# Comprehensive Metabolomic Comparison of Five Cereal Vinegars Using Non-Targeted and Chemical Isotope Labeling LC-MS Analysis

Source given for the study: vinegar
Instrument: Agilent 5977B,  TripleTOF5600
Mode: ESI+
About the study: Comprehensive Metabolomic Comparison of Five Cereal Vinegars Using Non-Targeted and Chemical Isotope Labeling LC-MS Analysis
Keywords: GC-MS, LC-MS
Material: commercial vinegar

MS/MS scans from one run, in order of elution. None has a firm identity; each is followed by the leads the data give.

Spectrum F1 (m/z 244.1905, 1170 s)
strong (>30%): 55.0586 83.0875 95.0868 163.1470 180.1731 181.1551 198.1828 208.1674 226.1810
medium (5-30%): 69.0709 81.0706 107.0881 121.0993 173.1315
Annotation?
Ion formula C13H26NO3+; adduct and structure open. Another ion of the same compound would help confirm this.

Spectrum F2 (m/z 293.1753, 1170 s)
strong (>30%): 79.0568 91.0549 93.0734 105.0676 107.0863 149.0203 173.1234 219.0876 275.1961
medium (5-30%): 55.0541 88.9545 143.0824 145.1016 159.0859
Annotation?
Ion formula C17H25O4+; adduct and structure open. Much of the strong signal is not assigned to this ion.

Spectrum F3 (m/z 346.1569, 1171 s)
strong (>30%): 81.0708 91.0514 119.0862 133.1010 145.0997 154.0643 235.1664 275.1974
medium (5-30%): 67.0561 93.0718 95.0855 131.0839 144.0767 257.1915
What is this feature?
Ion formula probably C21H20N3O2+. This scan alone may not settle the call. Much of the strong signal is not assigned to this ion.

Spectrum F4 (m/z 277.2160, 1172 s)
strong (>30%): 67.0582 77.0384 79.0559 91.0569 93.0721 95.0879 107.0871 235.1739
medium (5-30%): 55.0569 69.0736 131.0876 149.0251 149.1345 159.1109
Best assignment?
Ion formula C18H29O2+; adduct and structure open. Much of the strong signal is not assigned to this ion.

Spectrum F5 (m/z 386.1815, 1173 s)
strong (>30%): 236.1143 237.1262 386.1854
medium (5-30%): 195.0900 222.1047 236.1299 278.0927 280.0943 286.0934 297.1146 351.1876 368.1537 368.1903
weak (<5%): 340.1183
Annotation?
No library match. Formula: undetermined.

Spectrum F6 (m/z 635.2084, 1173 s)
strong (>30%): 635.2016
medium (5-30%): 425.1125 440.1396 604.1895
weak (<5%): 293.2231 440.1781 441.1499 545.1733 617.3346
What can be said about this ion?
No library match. Tentative formulas, best first: C29H35N2O14+ (score 0.10, explains 90%).

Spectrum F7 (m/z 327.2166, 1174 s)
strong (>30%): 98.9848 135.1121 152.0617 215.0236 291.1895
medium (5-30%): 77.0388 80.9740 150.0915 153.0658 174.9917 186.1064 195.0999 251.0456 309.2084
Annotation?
Ion formula probably C18H31O5+. This spectrum alone may not be enough to confirm it. Much of the strong signal is not assigned to this ion.

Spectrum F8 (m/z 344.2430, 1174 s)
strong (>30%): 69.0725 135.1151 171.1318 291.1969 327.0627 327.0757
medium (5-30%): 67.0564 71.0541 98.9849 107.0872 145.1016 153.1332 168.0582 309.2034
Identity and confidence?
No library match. Formula: undetermined. By mass alone: 145.1016 C11H13+.

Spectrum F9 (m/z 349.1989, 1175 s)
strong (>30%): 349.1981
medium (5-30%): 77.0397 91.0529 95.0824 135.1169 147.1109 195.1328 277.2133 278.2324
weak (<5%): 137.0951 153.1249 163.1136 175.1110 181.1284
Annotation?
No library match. Formula: undetermined. By mass alone: 135.1169 C10H15+, 77.0397 C6H5+.

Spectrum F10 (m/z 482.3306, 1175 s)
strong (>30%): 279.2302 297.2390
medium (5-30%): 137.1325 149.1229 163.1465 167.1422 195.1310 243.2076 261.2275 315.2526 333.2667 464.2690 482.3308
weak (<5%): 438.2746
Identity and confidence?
Ion formula probably C23H48NO9+. Another ion of the same compound would help confirm this. Much of the strong signal is not assigned to this ion.

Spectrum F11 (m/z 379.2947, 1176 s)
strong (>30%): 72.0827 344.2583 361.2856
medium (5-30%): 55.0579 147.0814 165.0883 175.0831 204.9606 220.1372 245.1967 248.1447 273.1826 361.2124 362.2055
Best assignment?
Ion C22H39N2O3+, likely [M+H]+ of C22H38N2O3; structure open.

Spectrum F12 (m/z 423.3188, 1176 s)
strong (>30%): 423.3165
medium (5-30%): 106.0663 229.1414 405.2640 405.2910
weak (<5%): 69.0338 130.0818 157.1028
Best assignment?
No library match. Formula: undetermined. By mass alone: 157.1028 C12H13+, 106.0663 C7H8N+.

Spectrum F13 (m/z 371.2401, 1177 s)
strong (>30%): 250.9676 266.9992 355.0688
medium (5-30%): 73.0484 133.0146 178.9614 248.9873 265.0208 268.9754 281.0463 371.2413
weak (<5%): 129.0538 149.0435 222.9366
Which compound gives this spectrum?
Likely siloxane background ion.

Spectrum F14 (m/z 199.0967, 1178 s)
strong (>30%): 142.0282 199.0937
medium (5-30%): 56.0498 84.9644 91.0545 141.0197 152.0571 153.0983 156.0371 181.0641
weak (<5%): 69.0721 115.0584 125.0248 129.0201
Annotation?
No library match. Tentative formulas, best first: C11H11N4+ (score 0.24, explains 45%). By mass alone: 141.0197 C6H5O4+, 125.0248 C6H5O3+, 91.0545 C7H7+, 56.0498 C3H6N+.

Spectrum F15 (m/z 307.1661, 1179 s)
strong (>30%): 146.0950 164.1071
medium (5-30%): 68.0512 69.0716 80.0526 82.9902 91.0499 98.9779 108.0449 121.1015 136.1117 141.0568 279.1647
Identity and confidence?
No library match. Tentative formulas, best first: C16H23N2O4+ (score 0.22, explains 63%); C13H27N2O4S+ (score 0.14, explains 75%). By mass alone: 121.1015 C9H13+.

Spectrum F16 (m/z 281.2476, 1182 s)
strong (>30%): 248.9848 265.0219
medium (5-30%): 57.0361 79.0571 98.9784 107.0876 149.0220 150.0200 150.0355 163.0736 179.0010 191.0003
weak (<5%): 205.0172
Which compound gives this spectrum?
Ion formula probably C18H33O2+. This spectrum alone may not be enough to confirm it. Much of the strong signal is not assigned to this ion.

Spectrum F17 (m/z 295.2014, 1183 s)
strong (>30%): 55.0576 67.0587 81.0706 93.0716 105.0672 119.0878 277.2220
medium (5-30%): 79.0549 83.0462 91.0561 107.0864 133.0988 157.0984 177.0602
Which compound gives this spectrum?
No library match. Formula: undetermined. By mass alone: 107.0864 C8H11+, 81.0706 C6H9+, 79.0549 C6H7+.

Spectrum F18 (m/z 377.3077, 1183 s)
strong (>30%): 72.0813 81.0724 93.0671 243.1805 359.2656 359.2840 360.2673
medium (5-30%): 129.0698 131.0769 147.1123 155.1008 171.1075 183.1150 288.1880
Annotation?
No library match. Formula: undetermined. By mass alone: 147.1123 C6H15N2O2+, 129.0698 C10H9+, 72.0813 C4H10N+.

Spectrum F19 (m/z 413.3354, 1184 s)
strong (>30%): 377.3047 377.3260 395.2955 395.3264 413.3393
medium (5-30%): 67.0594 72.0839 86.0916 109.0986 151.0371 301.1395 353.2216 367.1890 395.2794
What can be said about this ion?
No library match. Formula: undetermined. Neutral losses: H2O to 395.3264.

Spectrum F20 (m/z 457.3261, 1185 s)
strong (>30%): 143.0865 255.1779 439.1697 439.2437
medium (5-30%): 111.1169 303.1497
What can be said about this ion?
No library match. Formula: undetermined. By mass alone: 143.0865 C11H11+, 111.1169 C8H15+.

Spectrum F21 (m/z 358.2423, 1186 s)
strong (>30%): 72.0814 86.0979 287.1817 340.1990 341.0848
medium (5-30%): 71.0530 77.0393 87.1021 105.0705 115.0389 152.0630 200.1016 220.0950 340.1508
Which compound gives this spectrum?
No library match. Formula: undetermined. By mass alone: 115.0389 C5H7O3+, 105.0705 C8H9+, 77.0393 C6H5+, 72.0814 C4H10N+.

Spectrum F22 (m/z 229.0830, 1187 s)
strong (>30%): 127.0526 128.0622 [C10H8+•] 152.0605 153.0697 [C12H9+ (loss of H5NaO3)] 155.0773 165.0627 183.0774 [C11H12NaO+ (loss of CH2O2)]
medium (5-30%): 77.0442 81.0329 [C5H5O+ (loss of C7H9NaO2)] 115.0616 129.0681 141.0674 151.0640 154.0858
Best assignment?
Ion formula probably C12H14NaO3+.
Chance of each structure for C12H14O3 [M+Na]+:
Ethyl methylphenylglycidate, CCOC(=O)C1OC1(C)c1ccccc1, p=29%
other, p=71%

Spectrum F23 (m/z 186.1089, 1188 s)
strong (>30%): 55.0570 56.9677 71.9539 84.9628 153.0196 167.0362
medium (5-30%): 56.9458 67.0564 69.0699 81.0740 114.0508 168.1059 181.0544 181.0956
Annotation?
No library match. Formula: undetermined.

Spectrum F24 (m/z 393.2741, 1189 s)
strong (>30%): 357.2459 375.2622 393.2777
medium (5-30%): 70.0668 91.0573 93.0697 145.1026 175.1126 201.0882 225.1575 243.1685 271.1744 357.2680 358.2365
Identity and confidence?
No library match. Formula: undetermined. Neutral losses: H2O + NH3 to 358.2365. By mass alone: 145.1026 C11H13+, 93.0697 C7H9+.

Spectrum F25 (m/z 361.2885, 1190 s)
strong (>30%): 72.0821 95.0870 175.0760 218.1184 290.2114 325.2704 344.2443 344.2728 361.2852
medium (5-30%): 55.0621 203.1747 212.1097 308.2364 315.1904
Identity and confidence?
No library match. Formula: undetermined. By mass alone: 72.0821 C4H10N+.

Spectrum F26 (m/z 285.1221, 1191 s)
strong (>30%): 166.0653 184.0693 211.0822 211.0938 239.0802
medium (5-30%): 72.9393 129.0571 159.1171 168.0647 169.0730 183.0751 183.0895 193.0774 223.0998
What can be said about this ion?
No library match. Formula: undetermined. Neutral losses: C2H6O to 239.0802. By mass alone: 159.1171 C12H15+.

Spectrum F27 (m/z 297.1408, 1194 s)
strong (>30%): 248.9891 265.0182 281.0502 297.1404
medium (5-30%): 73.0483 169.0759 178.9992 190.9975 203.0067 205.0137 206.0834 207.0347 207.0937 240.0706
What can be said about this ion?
Likely siloxane background ion.

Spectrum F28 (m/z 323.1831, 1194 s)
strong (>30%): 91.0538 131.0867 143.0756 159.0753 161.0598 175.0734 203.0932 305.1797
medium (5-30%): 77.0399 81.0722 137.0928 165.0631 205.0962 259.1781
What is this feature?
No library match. Formula: undetermined. By mass alone: 131.0867 C10H11+, 77.0399 C6H5+.

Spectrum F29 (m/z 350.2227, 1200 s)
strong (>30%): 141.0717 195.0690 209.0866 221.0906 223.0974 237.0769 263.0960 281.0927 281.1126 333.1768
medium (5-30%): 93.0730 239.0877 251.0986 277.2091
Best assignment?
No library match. Formula: undetermined.
